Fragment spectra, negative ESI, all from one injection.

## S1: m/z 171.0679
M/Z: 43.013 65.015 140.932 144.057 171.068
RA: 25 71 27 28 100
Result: Neutral losses: HCN to 144.057. C9H7N4-; most likely C9H8N4 as [M-H]-. No structure assigned. Confidence 0.85. Eluted at 19.8 min. Energy setting: 77.
Possible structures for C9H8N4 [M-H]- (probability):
  2-(2-phenylhydrazinyl)propanedinitrile, N#CC(C#N)NNc1ccccc1 (0.06)
  CC(CC(C#N)C#N)C(C#N)C#N (in silico) (0.05)
  something else (0.89)

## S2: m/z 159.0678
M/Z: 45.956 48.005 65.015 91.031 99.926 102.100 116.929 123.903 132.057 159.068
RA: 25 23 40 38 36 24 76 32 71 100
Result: Neutral losses: HCN to 132.057. Fragments: 132.057 C7H6N3-, 91.031 C5H3N2-, 65.015 C3HN2-. Tentative composition C8H7N4-. The spectrum may be mixed. Eluted at 19.8 min. Energy setting: 77.

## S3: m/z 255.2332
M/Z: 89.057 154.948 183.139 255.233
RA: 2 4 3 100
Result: Tentative composition C16H31O2-. Eluted at 19.8 min. Energy setting: 77.

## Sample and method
Species: Escherichia coli
MS platform: Thermo Orbitrap Exploris 240
Treatment: untreated growth control
Strain: clinical isolate
Material: bacterial cell pellet
Time: 4 h
Project: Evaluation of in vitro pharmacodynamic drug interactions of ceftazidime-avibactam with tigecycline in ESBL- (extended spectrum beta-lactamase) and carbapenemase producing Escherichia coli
